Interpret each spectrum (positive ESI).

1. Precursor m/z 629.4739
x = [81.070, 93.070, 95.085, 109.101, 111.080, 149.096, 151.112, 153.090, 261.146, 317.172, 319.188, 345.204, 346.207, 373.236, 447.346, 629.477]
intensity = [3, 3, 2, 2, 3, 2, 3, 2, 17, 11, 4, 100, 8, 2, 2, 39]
assignment = ["", "", "", "", "", "", "", "", "C14H22NaO3+", "C17H26NaO4+", "C17H28NaO4+", "C19H30NaO4+", "", "", "", "precursor"]
Call: Tentative composition C37H66NaO6+. Eluted at 6.7 min.

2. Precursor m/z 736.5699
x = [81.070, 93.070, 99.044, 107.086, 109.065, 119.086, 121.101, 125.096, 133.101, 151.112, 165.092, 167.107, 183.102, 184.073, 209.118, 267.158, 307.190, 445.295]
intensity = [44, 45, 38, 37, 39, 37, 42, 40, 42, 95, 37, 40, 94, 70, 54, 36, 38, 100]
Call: By mass alone: 119.086 C9H11+, 107.086 C8H11+, 93.070 C7H9+, 81.070 C6H9+. Formula candidates: C41H79NNaO8+, score 0.14. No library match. Eluted at 6.7 min.

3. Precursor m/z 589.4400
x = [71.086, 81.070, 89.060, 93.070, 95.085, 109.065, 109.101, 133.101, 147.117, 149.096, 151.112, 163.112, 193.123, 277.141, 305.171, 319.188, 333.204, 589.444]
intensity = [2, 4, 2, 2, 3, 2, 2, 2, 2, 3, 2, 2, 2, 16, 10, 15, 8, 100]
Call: By mass alone: 163.112 C11H15O+, 147.117 C11H15+, 109.101 C8H13+, 109.065 C7H9O+, 95.085 C7H11+, 93.070 C7H9+, 89.060 C4H9O2+, 81.070 C6H9+, 71.086 C5H11+. Formula candidates: C31H61N2O8+, score 0.09. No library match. Eluted at 6.8 min.

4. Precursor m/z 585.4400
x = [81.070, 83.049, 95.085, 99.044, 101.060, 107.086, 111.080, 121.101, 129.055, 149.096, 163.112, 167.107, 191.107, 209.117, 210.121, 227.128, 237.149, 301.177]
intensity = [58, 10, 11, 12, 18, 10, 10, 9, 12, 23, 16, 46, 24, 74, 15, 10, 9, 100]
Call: By mass alone: 163.112 C11H15O+, 129.055 C6H9O3+, 107.086 C8H11+, 101.060 C5H9O2+, 99.044 C5H7O2+, 95.085 C7H11+, 83.049 C5H7O+, 81.070 C6H9+. Formula: undetermined. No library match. Eluted at 6.7 min.

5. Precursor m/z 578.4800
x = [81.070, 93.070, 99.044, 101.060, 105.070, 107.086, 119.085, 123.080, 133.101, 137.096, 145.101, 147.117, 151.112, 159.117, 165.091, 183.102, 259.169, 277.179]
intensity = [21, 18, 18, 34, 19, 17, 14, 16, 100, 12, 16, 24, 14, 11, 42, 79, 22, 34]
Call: By mass alone: 159.117 C12H15+, 147.117 C11H15+, 145.101 C11H13+, 137.096 C9H13O+, 119.085 C9H11+, 107.086 C8H11+, 105.070 C8H9+, 101.060 C5H9O2+, 93.070 C7H9+, 81.070 C6H9+. Formula candidates: C35H64NO5+, score 0.45. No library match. Eluted at 6.8 min.

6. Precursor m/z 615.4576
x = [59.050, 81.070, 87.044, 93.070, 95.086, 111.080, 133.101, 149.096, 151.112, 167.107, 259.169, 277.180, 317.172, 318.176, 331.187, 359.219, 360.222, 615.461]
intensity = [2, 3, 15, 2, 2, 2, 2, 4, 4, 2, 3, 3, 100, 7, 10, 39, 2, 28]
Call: By mass alone: 87.044 C4H7O2+. Formula candidates: C33H63N2O8+, score 0.34. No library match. Eluted at 6.7 min.

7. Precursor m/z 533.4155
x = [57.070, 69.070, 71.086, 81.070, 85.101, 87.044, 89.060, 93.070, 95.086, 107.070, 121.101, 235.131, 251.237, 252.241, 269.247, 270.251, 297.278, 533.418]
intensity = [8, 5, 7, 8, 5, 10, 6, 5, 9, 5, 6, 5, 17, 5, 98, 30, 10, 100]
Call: By mass alone: 107.070 C4H11O3+, 95.086 C7H11+, 89.060 C4H9O2+, 87.044 C4H7O2+, 81.070 C6H9+, 71.086 C5H11+, 69.070 C5H9+, 57.070 C4H9+. Formula: undetermined. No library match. Eluted at 6.7 min.

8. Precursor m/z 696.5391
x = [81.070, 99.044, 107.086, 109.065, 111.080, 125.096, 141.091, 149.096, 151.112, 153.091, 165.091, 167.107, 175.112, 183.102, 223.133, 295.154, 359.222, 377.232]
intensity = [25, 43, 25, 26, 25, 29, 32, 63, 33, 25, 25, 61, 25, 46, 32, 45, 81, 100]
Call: Formula candidates: C40H74NO8+, score 0.78. The first would be C40H73NO8 as [M+H]+. Assuming C40H74NO8+: peaks explained: 377.232 C22H33O5+, 359.222 C22H31O4+, 295.154 C16H23O5+, 223.133 C13H19O3+, 183.102 C10H15O3+, 175.112 C12H15O+, 167.107 C10H15O2+, 165.091 C10H13O2+, 141.091 C8H13O2+, 111.080 C7H11O+, 109.065 C7H9O+, 107.086 C8H11+, 99.044 C5H7O2+, 81.070 C6H9+. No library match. Eluted at 6.7 min.

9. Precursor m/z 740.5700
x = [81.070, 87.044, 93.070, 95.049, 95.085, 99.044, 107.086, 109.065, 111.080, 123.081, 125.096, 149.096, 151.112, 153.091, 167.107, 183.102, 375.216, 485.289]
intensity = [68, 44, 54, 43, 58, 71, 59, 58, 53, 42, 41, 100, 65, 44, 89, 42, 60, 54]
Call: By mass alone: 109.065 C7H9O+, 107.086 C8H11+, 99.044 C5H7O2+, 95.085 C7H11+, 93.070 C7H9+, 87.044 C4H7O2+, 81.070 C6H9+. Formula candidates: C42H78NO9+, score 0.20. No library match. Eluted at 6.8 min.

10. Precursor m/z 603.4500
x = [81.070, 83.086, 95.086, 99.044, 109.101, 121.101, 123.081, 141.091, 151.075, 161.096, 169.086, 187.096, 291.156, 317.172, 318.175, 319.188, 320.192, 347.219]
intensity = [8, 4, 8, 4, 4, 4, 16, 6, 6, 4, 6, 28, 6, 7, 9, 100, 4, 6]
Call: By mass alone: 95.086 C7H11+, 81.070 C6H9+. Formula: undetermined. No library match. Eluted at 6.8 min.

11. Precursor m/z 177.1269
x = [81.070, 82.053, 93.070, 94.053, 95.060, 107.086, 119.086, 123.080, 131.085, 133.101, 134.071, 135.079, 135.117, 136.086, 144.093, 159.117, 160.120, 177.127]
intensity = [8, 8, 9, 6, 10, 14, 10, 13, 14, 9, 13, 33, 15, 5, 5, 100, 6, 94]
assignment = ["C6H9+", "", "C7H9+", "", "", "C8H11+", "C9H11+", "", "C10H11+", "", "", "", "C10H15+", "", "", "C12H15+", "", "precursor"]
Call: Ion C12H17O+, likely [M+H]+ of C12H16O; structure open. Confidence 0.85. Eluted at 6.8 min.

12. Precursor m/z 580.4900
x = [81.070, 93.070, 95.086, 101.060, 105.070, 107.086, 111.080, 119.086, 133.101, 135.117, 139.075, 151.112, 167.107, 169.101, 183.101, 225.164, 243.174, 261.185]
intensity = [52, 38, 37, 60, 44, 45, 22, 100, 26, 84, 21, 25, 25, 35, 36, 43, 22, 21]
assignment = ["C6H9+", "C7H9+", "C7H11+", "C5H9O2+", "C8H9+", "C8H11+", "C7H11O+", "C9H11+", "", "C10H15+", "C8H11O2+", "", "C10H15O2+", "C13H13+", "C10H15O3+", "C17H21+", "C17H23O+", "C17H25O2+"]
Call: Tentative composition C33H67NNaO5+. This ion alone may not settle the call. Confidence 0.67. Eluted at 6.7 min.

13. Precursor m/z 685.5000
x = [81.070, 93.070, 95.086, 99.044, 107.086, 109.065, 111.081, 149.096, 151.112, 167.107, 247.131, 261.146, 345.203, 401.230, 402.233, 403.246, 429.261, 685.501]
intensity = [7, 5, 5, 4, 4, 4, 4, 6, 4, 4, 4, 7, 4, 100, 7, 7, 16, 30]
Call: By mass alone: 81.070 C6H9+. Formula candidates: C37H69N2O9+, score 0.38; C40H70NaO7+, score 0.22. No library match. Eluted at 6.7 min.

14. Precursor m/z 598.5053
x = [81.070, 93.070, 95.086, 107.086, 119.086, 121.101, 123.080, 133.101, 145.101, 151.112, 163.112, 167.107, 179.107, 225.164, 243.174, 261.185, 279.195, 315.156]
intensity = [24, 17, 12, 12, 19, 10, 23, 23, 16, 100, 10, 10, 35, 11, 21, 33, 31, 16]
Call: Formula candidates: C35H68NO6+, score 0.69. The first would be C35H64O6 as [M+NH4]+. Assuming C35H68NO6+: main product ions: 279.195 C17H27O3+, 261.185 C17H25O2+, 243.174 C17H23O+, 225.164 C17H21+, 179.107 C11H15O2+, 167.107 C10H15O2+, 163.112 C11H15O+, 145.101 C11H13+, 119.086 C9H11+, 107.086 C8H11+, 95.086 C7H11+, 93.070 C7H9+, 81.070 C6H9+. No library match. Eluted at 6.8 min.

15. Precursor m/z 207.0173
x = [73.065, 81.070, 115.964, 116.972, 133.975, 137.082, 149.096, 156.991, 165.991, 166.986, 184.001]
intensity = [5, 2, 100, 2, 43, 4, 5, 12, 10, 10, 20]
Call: Likely inorganic or metal-containing ion. Confidence 0.80. Eluted at 6.8 min.

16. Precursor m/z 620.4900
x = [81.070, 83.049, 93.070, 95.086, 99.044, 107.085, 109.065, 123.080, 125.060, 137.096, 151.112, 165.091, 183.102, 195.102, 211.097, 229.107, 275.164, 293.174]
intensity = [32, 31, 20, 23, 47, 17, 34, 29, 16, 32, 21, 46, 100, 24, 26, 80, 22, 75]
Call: By mass alone: 137.096 C9H13O+, 125.060 C7H9O2+, 107.085 C8H11+, 95.086 C7H11+, 93.070 C7H9+, 83.049 C5H7O+, 81.070 C6H9+. Formula candidates: C37H66NO6+, score 0.45; C34H70NO6S+, score 0.10. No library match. Eluted at 6.8 min.

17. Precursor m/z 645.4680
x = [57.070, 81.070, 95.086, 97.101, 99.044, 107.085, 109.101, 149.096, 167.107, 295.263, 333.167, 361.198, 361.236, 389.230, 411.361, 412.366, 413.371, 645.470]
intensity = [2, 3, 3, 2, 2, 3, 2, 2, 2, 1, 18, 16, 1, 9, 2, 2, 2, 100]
assignment = ["C4H9+", "C6H9+", "C7H11+", "C7H13+", "C5H7O2+", "C8H11+", "C8H13+", "", "C10H15O2+", "C19H35O2+", "C17H26NaO5+", "C19H30NaO5+", "", "C21H34NaO5+", "", "", "", "precursor"]
Call: Tentative composition C37H66NaO7+. A better scan would help confirm this. Confidence 0.71. Eluted at 6.7 min.

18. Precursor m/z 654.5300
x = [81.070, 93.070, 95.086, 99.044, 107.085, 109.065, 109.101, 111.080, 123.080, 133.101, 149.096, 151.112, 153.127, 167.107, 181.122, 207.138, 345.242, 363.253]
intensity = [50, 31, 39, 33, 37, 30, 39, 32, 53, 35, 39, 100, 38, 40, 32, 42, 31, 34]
assignment = ["C6H9+", "C7H9+", "C7H11+", "C5H7O2+", "C8H11+", "C7H9O+", "C8H13+", "C7H11O+", "", "", "", "", "C10H17O+", "C10H15O2+", "C11H17O2+", "C13H19O2+", "C22H33O3+", ""]
Call: Ion C38H72NO7+, likely [M+NH4]+ of C38H68O7; structure open. Confidence 0.79. Eluted at 6.8 min.

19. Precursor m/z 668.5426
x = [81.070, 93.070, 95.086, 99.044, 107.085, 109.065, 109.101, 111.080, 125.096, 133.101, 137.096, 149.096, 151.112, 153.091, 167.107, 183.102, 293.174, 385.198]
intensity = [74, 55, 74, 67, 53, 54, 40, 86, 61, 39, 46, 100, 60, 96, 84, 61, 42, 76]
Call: By mass alone: 109.101 C8H13+, 107.085 C8H11+, 95.086 C7H11+, 93.070 C7H9+, 81.070 C6H9+. Formula candidates: C39H74NO7+, score 0.26. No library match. Eluted at 6.8 min.

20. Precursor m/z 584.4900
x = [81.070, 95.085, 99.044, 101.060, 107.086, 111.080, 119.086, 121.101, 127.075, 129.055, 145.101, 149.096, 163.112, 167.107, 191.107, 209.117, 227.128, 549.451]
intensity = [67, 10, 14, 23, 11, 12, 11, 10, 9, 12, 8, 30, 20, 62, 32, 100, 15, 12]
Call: Formula candidates: C34H66NO6+, score 0.61. The first would be C34H62O6 as [M+NH4]+. Assuming C34H66NO6+: fragments: 549.451 C34H61O5+, 227.128 C12H19O4+, 209.117 C12H17O3+, 191.107 C12H15O2+, 167.107 C10H15O2+, 163.112 C11H15O+, 145.101 C11H13+, 129.055 C6H9O3+, 127.075 C7H11O2+, 119.086 C9H11+, 111.080 C7H11O+, 107.086 C8H11+, 101.060 C5H9O2+, 99.044 C5H7O2+, 95.085 C7H11+, 81.070 C6H9+. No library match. Eluted at 6.8 min.

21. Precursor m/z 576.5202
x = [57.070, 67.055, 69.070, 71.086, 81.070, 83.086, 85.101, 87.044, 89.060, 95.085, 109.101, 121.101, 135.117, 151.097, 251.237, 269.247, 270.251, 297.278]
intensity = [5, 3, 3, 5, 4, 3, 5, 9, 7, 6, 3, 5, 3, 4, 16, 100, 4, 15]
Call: Formula candidates: C33H70NO6+, score 0.77. The first would be C33H66O6 as [M+NH4]+. Assuming C33H70NO6+: main product ions: 297.278 C19H37O2+, 269.247 C17H33O2+, 251.237 C17H31O+, 95.085 C7H11+, 87.044 C4H7O2+, 85.101 C6H13+, 81.070 C6H9+, 71.086 C5H11+, 57.070 C4H9+. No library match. Eluted at 6.7 min.

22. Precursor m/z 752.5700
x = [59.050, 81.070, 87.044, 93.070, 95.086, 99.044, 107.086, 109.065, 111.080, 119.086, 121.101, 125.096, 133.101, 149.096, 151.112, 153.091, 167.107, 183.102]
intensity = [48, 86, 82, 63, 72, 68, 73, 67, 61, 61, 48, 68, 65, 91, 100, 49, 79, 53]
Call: By mass alone: 119.086 C9H11+, 109.065 C7H9O+, 107.086 C8H11+, 95.086 C7H11+, 93.070 C7H9+, 87.044 C4H7O2+, 81.070 C6H9+, 59.050 C3H7O+. Formula candidates: C43H78NO9+, score 0.21. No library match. Eluted at 6.8 min.

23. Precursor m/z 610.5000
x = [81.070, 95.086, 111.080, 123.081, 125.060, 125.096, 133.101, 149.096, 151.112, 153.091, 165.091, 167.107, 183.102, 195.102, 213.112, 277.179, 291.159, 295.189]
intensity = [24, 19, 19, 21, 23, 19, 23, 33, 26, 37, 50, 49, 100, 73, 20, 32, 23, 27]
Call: By mass alone: 95.086 C7H11+, 81.070 C6H9+. Formula: undetermined. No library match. Eluted at 6.7 min.

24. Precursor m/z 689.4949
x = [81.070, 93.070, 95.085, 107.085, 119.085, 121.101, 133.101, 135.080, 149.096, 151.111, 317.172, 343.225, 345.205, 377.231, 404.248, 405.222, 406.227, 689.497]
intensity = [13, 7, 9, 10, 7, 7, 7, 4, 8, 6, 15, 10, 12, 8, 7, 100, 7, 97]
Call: By mass alone: 119.085 C9H11+, 107.085 C8H11+, 95.085 C7H11+, 93.070 C7H9+, 81.070 C6H9+. Formula: undetermined. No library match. Eluted at 6.7 min.

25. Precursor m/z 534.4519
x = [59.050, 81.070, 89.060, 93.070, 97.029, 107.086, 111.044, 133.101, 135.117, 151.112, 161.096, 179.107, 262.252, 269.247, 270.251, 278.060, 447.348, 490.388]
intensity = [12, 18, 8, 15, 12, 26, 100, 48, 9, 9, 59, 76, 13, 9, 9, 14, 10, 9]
assignment = ["C3H7O+", "C6H9+", "", "C7H9+", "C5H5O2+", "C8H11+", "C6H7O2+", "", "C10H15+", "", "C11H13O+", "C11H15O2+", "C18H32N+", "C17H33O2+", "", "", "C28H47O4+", "C30H52NO4+"]
Call: Ion C33H60NO4+, likely [M+NH4]+ of C33H56O4; structure open. Confidence 0.85. Eluted at 6.8 min.

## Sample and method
Sample origin: Homo sapiens
Mass spectrometer: Q Exactive
Sample: extract: ethanol-water (9:1); method: C18 positive ESI, Q Exactive; clinical group: healthy; material: oral cavity
Project: Amerindians UrbanizationGradient
